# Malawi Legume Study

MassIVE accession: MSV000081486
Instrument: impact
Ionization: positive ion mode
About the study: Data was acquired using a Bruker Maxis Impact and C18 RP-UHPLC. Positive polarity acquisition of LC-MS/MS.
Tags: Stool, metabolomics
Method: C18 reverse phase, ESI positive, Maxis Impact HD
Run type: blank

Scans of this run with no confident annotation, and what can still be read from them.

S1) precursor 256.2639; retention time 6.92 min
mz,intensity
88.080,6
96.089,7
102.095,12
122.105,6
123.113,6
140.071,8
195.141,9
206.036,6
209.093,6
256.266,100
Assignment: Ion formula probably C16H34NO+.

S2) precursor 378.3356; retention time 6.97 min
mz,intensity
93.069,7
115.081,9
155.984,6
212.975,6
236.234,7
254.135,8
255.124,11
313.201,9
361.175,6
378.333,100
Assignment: The ion is C22H45NNaO2+. Another ion of the same compound would help confirm this.

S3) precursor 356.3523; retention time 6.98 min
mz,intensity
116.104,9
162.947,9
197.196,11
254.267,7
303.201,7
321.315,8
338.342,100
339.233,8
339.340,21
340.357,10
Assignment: Likely formula C22H45NO2 ([M+H]+, ion C22H46NO2+). (p = 0.87).
Assigned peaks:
  m/z 321.315 C22H41O+ (loss of H2O + NH3)
  m/z 338.342 C22H44NO+ (loss of H2O)

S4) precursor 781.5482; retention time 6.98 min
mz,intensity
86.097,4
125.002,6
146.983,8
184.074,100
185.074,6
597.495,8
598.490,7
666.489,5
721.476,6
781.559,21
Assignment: Likely formula C43H77N2O8P ([M+H]+, ion C43H78N2O8P+). (p = 0.73).
Ranked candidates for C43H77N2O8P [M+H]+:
  0.06 SM(d18:1/PGJ2), CCCCCCCCCCCCCC=CC(O)C(COP(=O)([O-])OCC[N+](C)(C)C)NC(=O)CCCC=CCC1C=CC(=O)C1C=CC(O)CCCCC
  0.94 something else
Assigned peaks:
  m/z 184.074 C5H15NO4P+
  m/z 721.476 C41H70O8P+ (loss of C2H8N2)
  m/z 781.559 precursor

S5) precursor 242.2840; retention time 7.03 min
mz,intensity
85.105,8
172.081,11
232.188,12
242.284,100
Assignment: Ion formula probably C16H36N+.

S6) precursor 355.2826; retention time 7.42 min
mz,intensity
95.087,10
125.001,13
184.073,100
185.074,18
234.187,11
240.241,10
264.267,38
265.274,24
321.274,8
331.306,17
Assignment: Low-mass fragments fit 95.087 C7H11+.

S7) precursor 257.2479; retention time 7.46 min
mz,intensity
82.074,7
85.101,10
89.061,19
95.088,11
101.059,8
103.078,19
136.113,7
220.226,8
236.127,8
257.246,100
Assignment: Likely formula C16H32O2 ([M+H]+, ion C16H33O2+).

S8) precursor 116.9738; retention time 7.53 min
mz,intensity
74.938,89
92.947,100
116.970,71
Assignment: Likely inorganic or metal-containing ion. (p = 0.80)

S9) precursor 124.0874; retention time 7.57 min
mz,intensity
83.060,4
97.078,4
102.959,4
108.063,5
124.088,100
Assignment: The ion is C6H10N3+. A better scan would help confirm this.

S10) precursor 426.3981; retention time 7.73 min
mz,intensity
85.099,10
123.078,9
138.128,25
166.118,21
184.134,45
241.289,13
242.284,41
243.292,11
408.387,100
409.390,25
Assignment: The ion is C26H52NO3+. A better scan would help confirm this.

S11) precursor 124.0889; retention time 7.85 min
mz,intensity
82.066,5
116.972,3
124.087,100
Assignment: Likely formula C6H9N3 ([M+H]+, ion C6H10N3+). (p = 0.80).
Assigned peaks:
  m/z 82.066 C5H8N+ (loss of CH2N2)
  m/z 124.087 precursor

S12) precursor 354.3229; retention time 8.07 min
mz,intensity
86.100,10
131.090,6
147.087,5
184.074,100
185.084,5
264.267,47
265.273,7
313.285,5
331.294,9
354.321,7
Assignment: Unknown.

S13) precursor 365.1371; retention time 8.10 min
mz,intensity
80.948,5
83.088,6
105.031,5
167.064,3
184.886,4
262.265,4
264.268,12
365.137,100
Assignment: Ion formula probably C20H22NaO5+. Another ion of the same compound would help confirm this.

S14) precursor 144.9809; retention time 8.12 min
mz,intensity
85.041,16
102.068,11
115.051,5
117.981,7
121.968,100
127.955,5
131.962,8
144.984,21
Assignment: Ion formula probably C2H7ClO3P+. A better scan would help confirm this. Much of the strong signal is not assigned to this ion.

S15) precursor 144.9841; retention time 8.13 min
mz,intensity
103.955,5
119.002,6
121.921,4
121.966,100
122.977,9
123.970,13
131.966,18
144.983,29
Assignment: Ion formula probably C5H2N2NaS+. A better scan would help confirm this. Much of the strong signal is not assigned to this ion.

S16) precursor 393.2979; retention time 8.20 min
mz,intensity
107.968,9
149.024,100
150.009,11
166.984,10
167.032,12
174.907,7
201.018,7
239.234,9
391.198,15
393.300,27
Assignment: Ion formula probably C24H41O4+. A better scan would help confirm this. (p = 0.85).
Assigned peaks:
  m/z 149.024 C8H5O3+
  m/z 393.300 precursor

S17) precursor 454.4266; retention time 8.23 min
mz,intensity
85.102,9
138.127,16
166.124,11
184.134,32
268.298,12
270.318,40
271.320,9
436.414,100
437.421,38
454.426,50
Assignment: [M+H]+ of C28H55NO3; a weak lead is 10-(octadecylamino)-10-oxodecanoic acid, CCCCCCCCCCCCCCCCCCNC(=O)CCCCCCCCC(=O)O or something close to it. Likely class: Fatty Acyls. (p = 0.64).
Ranked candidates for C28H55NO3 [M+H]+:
  0.64 10-(octadecylamino)-10-oxodecanoic acid, CCCCCCCCCCCCCCCCCCNC(=O)CCCCCCCCC(=O)O
  0.36 something else
Assigned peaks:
  m/z 85.102 C6H13+
  m/z 138.127 C9H16N+
  m/z 184.134 C10H18NO2+
  m/z 268.298 C18H38N+
  m/z 270.318 C18H40N+
  m/z 436.414 C28H54NO2+ (loss of H2O)
  m/z 454.426 precursor

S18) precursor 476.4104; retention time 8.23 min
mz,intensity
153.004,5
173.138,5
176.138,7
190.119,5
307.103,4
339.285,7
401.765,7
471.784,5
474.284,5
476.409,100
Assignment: The ion is C28H55NNaO3+. Another ion of the same compound would help confirm this.

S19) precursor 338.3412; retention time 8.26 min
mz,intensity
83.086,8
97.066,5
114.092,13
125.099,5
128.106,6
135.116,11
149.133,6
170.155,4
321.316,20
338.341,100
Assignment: Tentatively the lipid FA 22:1 amide (C22H43NO, [M+H]+). (p = 0.58).
Assigned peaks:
  m/z 83.086 C6H11+
  m/z 114.092 C6H12NO+
  m/z 128.106 C7H14NO+
  m/z 135.116 C10H15+
  m/z 149.133 C11H17+
  m/z 170.155 C10H20NO+
  m/z 321.316 C22H41O+ (loss of NH3)
  m/z 338.341 precursor

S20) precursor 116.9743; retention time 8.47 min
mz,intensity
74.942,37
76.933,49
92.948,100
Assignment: Likely inorganic or metal-containing ion. A better scan would help confirm this. (p = 0.55)

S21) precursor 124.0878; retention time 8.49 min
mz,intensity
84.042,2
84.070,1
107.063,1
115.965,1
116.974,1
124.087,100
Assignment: Ion formula probably C6H10N3+. A better scan would help confirm this.

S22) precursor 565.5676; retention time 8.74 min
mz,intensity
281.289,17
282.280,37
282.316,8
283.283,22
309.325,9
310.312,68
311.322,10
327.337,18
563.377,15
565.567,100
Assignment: Ion formula probably C36H73N2O2+. (p = 0.81).
Ranked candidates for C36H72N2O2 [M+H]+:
  0.20 N-[2-(hexadecanoylamino)ethyl]octadecanamide, CCCCCCCCCCCCCCCCCC(=O)NCCNC(=O)CCCCCCCCCCCCCCC
  0.14 N-[4-(hexadecanoylamino)butyl]hexadecanamide, CCCCCCCCCCCCCCCC(=O)NCCCCNC(=O)CCCCCCCCCCCCCCC
  0.66 something else
Assigned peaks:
  m/z 282.280 C18H36NO+
  m/z 282.316 C19H40N+
  m/z 309.325 C20H41N2+
  m/z 310.312 C20H40NO+
  m/z 327.337 C20H43N2O+
  m/z 565.567 precursor

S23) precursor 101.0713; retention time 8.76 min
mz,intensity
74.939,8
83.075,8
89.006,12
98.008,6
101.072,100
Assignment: Ion formula probably C4H9N2O+.

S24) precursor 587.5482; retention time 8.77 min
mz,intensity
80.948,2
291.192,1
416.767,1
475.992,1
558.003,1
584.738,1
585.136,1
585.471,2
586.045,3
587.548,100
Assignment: Ion formula probably C36H72N2NaO2+. Another ion of the same compound would help confirm this.

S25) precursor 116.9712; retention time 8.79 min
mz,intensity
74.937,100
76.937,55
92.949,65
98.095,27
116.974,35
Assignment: Likely inorganic or metal-containing ion. A better scan would help confirm this. (p = 0.54)

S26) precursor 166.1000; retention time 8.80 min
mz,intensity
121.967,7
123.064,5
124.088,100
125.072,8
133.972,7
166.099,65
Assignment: Losses from the precursor: C2H2O to 124.088. Low-mass fragments fit 125.072 C6H9N2O+.

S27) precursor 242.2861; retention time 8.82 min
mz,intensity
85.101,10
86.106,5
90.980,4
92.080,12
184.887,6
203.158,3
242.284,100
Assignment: Ion formula probably C16H36N+. A better scan would help confirm this.

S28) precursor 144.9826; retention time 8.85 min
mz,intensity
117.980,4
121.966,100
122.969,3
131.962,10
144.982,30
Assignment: Likely inorganic or metal-containing ion. (p = 0.80)

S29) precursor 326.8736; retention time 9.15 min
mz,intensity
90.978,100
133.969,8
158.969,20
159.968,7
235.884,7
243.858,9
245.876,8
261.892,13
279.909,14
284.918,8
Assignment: Likely inorganic or metal-containing ion. A better scan would help confirm this. (p = 0.72)

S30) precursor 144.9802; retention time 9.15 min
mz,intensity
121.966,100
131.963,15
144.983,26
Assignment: Likely inorganic or metal-containing ion. (p = 0.80)

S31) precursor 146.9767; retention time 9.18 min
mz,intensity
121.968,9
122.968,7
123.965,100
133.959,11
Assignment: Likely inorganic or metal-containing ion. (p = 0.80)

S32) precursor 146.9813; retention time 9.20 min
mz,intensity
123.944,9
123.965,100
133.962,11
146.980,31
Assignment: Likely inorganic or metal-containing ion. (p = 0.80)

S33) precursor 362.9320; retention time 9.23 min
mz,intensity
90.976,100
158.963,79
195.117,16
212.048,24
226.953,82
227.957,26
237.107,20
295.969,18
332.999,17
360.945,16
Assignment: Likely inorganic or metal-containing ion. (p = 0.80)

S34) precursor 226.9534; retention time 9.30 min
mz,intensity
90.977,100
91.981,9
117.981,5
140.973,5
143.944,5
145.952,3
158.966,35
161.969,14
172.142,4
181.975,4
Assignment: Likely inorganic or metal-containing ion. (p = 0.80)
